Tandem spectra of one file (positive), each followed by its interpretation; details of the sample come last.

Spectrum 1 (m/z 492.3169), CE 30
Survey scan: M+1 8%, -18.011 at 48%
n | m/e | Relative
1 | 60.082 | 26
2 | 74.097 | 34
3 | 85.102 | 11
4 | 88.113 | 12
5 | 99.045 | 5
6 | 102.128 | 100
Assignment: Formula candidates: C24H46NO9+, score 0.88. Assuming C24H46NO9+: main product ions: 99.045 C5H7O2+, 85.102 C6H13+. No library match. It comes off at 362 s.

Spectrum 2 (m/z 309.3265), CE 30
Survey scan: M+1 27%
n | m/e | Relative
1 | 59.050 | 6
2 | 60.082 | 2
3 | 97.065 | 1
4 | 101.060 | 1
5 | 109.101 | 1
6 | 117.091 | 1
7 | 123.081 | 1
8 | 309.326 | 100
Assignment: Low-mass fragments fit 109.101 C8H13+, 101.060 C5H9O2+, 97.065 C6H9O+, 60.082 C3H10N+. Formula: undetermined. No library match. It comes off at 367 s.

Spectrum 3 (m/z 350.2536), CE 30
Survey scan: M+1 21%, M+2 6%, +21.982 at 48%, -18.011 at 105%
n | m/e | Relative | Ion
1 | 60.082 | 12 | 
2 | 68.880 | 4 | 
3 | 74.097 | 12 | 
4 | 85.102 | 10 | C6H13+
5 | 88.113 | 11 | 
6 | 97.065 | 5 | C6H9O+
7 | 102.128 | 100 | 
8 | 113.060 | 4 | C6H9O2+
Assignment: Ion formula probably C17H36NO6+. Estimated probability 0.73. It comes off at 369 s.

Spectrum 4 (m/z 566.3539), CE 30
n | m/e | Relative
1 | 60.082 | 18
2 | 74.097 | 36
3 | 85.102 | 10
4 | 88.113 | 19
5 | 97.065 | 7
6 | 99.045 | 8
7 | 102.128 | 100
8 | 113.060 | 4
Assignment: Formula candidates: C27H52NO11+, score 0.69. Assuming C27H52NO11+: peaks explained: 113.060 C6H9O2+, 99.045 C5H7O2+, 97.065 C6H9O+, 85.102 C6H13+. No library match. The spectrum may be mixed. It comes off at 369 s.

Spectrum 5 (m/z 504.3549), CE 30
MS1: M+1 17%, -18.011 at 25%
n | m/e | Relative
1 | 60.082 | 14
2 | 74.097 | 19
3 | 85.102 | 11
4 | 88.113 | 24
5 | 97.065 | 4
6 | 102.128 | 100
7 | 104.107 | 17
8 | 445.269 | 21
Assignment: Low-mass fragments fit 104.107 C5H14NO+, 102.128 C6H16N+, 88.113 C5H14N+, 85.102 C6H13+, 74.097 C4H12N+. Formula candidates: C26H50NO8+, score 0.32. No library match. It comes off at 363 s.

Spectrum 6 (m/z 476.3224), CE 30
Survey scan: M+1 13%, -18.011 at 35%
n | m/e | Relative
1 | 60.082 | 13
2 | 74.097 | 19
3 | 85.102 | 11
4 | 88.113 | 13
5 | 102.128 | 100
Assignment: Formula candidates: C24H46NO8+, score 0.86. Assuming C24H46NO8+: fragment formulas: 102.128 C6H16N+, 88.113 C5H14N+, 85.102 C6H13+, 74.097 C4H12N+, 60.082 C3H10N+. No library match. It comes off at 363 s.

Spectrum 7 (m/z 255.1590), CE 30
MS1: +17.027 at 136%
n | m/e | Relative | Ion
1 | 69.071 | 28 | C5H9+
2 | 95.086 | 67 | C7H11+
3 | 97.065 | 95 | C6H9O+
4 | 99.045 | 76 | C5H7O2+
5 | 101.060 | 31 | C5H9O2+
6 | 107.086 | 25 | C8H11+
7 | 109.065 | 36 | C7H9O+
8 | 109.102 | 45 | C8H13+
9 | 111.044 | 100 | C6H7O2+
10 | 121.102 | 39 | C9H13+
11 | 123.081 | 69 | C8H11O+
12 | 137.096 | 37 | C9H13O+
13 | 139.112 | 43 | C9H15O+
14 | 149.096 | 25 | C10H13O+
15 | 167.107 | 59 | C10H15O2+ (C4H8O2 lost)
16 | 177.091 | 39 | C11H13O2+ (C3H10O2 lost)
17 | 179.107 | 25 | C11H15O2+ (C3H8O2 lost)
18 | 191.107 | 66 | C12H15O2+ (C2H8O2 lost)
19 | 195.138 | 33 | C12H19O2+ (C2H4O2 lost)
20 | 201.091 | 34 | 
21 | 209.117 | 30 | C12H17O3+ (C2H6O lost)
22 | 219.102 | 29 | 
Assignment: Likely formula C14H22O4 ([M+H]+, ion C14H23O4+). Estimated probability 0.78. It comes off at 371 s.

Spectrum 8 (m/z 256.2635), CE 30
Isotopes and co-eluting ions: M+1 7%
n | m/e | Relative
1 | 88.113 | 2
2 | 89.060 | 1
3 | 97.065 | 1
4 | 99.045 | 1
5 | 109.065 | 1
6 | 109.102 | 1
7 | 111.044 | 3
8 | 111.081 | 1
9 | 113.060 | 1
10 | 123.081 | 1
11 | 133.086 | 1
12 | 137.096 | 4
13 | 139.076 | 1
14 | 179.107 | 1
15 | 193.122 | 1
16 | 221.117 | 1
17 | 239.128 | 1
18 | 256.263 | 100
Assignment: Low-mass fragments fit 88.113 C5H14N+. Formula: undetermined. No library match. It comes off at 374 s.

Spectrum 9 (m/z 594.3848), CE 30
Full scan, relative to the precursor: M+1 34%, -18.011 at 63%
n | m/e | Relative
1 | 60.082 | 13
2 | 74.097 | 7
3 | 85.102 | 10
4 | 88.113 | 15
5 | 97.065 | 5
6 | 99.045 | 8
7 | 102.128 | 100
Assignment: Formula candidates: C29H56NO11+, score 0.81. Assuming C29H56NO11+: fragments: 99.045 C5H7O2+, 97.065 C6H9O+, 85.102 C6H13+. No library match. It comes off at 370 s.

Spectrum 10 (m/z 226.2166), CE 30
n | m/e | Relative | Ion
1 | 72.082 | 21 | C4H10N+
2 | 83.086 | 5 | C6H11+
3 | 86.097 | 39 | C5H12N+
4 | 90.977 | 9 | 
5 | 100.113 | 16 | C6H14N+
6 | 121.101 | 2 | C9H13+
7 | 122.097 | 3 | C8H12N+
8 | 123.117 | 3 | C9H15+
9 | 126.128 | 3 | C8H16N+
10 | 127.123 | 4 | 
11 | 141.127 | 4 | C9H17O+ (C5H11N lost)
12 | 161.970 | 4 | 
13 | 168.175 | 6 | C11H22N+ (C3H6O lost)
14 | 169.170 | 7 | 
15 | 226.217 | 100 | C14H28NO+ precursor
Assignment: Likely formula C14H27NO ([M+H]+, ion C14H28NO+). Estimated probability 0.72. It comes off at 373 s.

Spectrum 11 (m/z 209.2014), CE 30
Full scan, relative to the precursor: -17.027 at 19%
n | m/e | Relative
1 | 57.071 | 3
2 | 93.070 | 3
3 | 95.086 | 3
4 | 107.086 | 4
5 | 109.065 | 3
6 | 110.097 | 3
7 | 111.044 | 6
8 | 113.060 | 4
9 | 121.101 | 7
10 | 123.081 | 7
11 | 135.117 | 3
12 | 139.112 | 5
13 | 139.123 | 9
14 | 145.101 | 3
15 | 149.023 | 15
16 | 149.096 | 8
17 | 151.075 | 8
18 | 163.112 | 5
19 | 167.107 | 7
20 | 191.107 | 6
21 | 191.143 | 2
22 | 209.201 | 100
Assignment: Ion formula probably C13H25N2+. This spectrum alone may not be enough to confirm it. It comes off at 360 s.

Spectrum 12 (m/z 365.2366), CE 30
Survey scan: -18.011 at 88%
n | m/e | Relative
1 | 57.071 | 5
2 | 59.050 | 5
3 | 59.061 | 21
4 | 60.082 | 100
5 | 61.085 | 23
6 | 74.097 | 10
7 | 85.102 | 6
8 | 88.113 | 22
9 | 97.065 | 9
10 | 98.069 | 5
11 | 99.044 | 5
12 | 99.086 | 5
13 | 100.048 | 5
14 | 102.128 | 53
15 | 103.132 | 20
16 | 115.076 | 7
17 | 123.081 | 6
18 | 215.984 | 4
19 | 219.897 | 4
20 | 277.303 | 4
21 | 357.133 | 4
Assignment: Low-mass fragments fit 123.081 C8H11O+, 115.076 C6H11O2+, 102.128 C6H16N+, 97.065 C6H9O+, 88.113 C5H14N+, 85.102 C6H13+, 74.097 C4H12N+. Formula: undetermined. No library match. It comes off at 374 s.

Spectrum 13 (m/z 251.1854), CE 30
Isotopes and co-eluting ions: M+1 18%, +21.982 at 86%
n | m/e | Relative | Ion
1 | 57.034 | 7 | C3H5O+
2 | 59.050 | 100 | C3H7O+
3 | 98.985 | 14 | 
4 | 111.044 | 5 | C6H7O2+
5 | 117.091 | 10 | C6H13O2+
6 | 121.101 | 4 | C9H13+
7 | 123.081 | 5 | C8H11O+
8 | 167.107 | 4 | C10H15O2+ (C2H12O3 lost)
Assignment: Tentatively Tetrapropylene glycol, CC(O)COC(C)COC(C)COC(C)CO or a related isomer (C12H26O5, [M+H]+). Likely class: Organooxygen compounds. Estimated probability 0.51. It comes off at 360 s.
Candidates for C12H26O5 [M+H]+, with the chance of each: Tetrapropylene glycol, CC(O)COC(C)COC(C)COC(C)CO 0.32; CC(O)COCC(C)OC(C)COCC(C)O 0.07; 1-[2-[2-(2-hydroxypropoxy)propoxy]propoxy]propan-2-ol, CC(O)COCC(C)OCC(C)OCC(C)O 0.06; 3-[3-[3-(3-hydroxypropoxy)propoxy]propoxy]propan-1-ol, OCCCOCCCOCCCOCCCO 0.04; none of these 0.51

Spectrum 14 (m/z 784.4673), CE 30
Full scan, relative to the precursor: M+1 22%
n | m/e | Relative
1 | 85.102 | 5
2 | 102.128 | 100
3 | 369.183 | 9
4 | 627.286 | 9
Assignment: Low-mass fragments fit 102.128 C6H16N+, 85.102 C6H13+. Formula: undetermined. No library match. It comes off at 367 s.

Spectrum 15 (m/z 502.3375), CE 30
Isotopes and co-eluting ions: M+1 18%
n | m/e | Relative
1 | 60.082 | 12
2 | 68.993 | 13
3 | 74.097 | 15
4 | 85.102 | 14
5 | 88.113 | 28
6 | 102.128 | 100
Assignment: Formula candidates: C26H48NO8+, score 0.75. Assuming C26H48NO8+: assigned ions: 102.128 C6H16N+, 88.113 C5H14N+, 85.102 C6H13+, 74.097 C4H12N+, 60.082 C3H10N+. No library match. It comes off at 365 s.

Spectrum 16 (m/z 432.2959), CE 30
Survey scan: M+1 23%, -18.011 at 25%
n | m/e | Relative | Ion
1 | 60.082 | 15 | 
2 | 74.097 | 32 | 
3 | 85.102 | 8 | C6H13+
4 | 88.113 | 75 | 
5 | 102.128 | 100 | 
Assignment: Ion formula probably C22H42NO7+. Estimated probability 0.50. It comes off at 362 s.

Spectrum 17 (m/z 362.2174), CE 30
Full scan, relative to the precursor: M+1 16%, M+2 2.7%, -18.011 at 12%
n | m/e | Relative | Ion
1 | 55.055 | 4 | C4H7+
2 | 57.034 | 5 | C3H5O+
3 | 60.082 | 18 | 
4 | 71.050 | 4 | C4H7O+
5 | 74.097 | 42 | 
6 | 85.102 | 9 | C6H13+
7 | 88.113 | 13 | 
8 | 97.065 | 15 | C6H9O+
9 | 99.045 | 22 | C5H7O2+
10 | 101.060 | 9 | C5H9O2+
11 | 102.128 | 100 | 
12 | 111.081 | 5 | C7H11O+
13 | 113.060 | 8 | C6H9O2+
Assignment: Ion formula probably C17H32NO7+. Estimated probability 0.88. It comes off at 376 s.

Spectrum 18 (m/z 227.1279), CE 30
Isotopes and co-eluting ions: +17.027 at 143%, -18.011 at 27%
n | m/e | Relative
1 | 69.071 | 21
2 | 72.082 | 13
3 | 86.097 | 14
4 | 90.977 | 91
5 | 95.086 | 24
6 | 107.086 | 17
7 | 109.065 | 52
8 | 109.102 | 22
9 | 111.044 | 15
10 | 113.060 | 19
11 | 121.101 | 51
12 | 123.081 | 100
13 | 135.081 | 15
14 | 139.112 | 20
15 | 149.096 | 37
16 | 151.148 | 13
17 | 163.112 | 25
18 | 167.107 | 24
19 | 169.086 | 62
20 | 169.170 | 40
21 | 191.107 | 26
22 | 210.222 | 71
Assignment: Mass differences fit 2 H2O to 191.107, C2H4O2 to 167.107, CH2O2 + H2O to 163.112, C5H8O4 to 95.086. Low-mass fragments fit 151.148 C11H19+, 149.096 C10H13O+, 139.112 C9H15O+, 135.081 C9H11O+, 123.081 C8H11O+, 121.101 C9H13+, 113.060 C6H9O2+, 111.044 C6H7O2+, 109.102 C8H13+, 109.065 C7H9O+, 107.086 C8H11+, 95.086 C7H11+, 86.097 C5H12N+, 72.082 C4H10N+, 69.071 C5H9+. Formula: undetermined. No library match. It comes off at 360 s.

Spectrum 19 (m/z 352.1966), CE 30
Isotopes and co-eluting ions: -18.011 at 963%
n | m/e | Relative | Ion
1 | 55.055 | 6 | C4H7+
2 | 59.050 | 11 | C3H7O+
3 | 60.082 | 22 | 
4 | 69.071 | 19 | C5H9+
5 | 74.097 | 100 | 
6 | 77.972 | 6 | 
7 | 81.071 | 6 | C6H9+
8 | 88.113 | 41 | 
9 | 91.969 | 6 | 
10 | 95.050 | 6 | C6H7O+
11 | 95.086 | 21 | C7H11+
12 | 97.065 | 51 | C6H9O+
13 | 99.045 | 11 | C5H7O2+
14 | 101.060 | 44 | C5H9O2+
15 | 102.128 | 59 | 
16 | 103.132 | 6 | 
17 | 111.081 | 8 | C7H11O+
18 | 113.060 | 21 | C6H9O2+
19 | 115.076 | 10 | C6H11O2+
20 | 123.081 | 20 | C8H11O+
21 | 131.071 | 26 | C6H11O3+
22 | 265.263 | 6 | 
Assignment: Ion formula probably C15H30NO8+. Estimated probability 0.78. It comes off at 367 s.

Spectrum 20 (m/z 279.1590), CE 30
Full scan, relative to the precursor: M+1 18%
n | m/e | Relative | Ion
1 | 57.071 | 6 | C4H9+
2 | 149.023 | 100 | C8H5O3+
Assignment: Likely formula C16H22O4 ([M+H]+, ion C16H23O4+). Estimated probability 0.99. It comes off at 376 s.
Candidates for C16H22O4 [M+H]+, with the chance of each: Dibutyl phthalate, CCCCOC(=O)c1ccccc1C(=O)OCCCC 0.30; Diisobutyl phthalate, CC(C)COC(=O)c1ccccc1C(=O)OCC(C)C 0.11; none of these 0.59

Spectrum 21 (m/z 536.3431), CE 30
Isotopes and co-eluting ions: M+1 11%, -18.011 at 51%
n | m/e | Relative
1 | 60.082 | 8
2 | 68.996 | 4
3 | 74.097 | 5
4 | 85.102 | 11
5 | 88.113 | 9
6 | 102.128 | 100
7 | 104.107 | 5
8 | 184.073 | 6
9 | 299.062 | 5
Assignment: Low-mass fragments fit 102.128 C6H16N+, 88.113 C5H14N+, 85.102 C6H13+. Formula candidates: C26H50NO10+, score 0.83. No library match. It comes off at 365 s.

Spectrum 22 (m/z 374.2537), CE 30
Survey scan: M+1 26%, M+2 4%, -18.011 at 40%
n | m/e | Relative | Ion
1 | 60.082 | 15 | C3H10N+
2 | 74.097 | 30 | C4H12N+
3 | 85.102 | 8 | C6H13+
4 | 88.113 | 20 | C5H14N+
5 | 102.128 | 100 | C6H16N+
Assignment: Ion formula probably C19H36NO6+. Estimated probability 0.62. It comes off at 367 s.

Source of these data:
Organism: Homo sapiens
Mass spectrometer: Thermo Q Exactive Orbitrap
This injection: extract: methanol/MTBE/water lipid extraction (upper MTBE phase); strain: MiaPaCa-2; material: pancreatic cancer cells; chromatography: Reversed phase; Cadenza CD-C18 HPLC column (3.0 μm) 2.0 mm i.d. x 150 mm length (Imtakt, CD025)
Data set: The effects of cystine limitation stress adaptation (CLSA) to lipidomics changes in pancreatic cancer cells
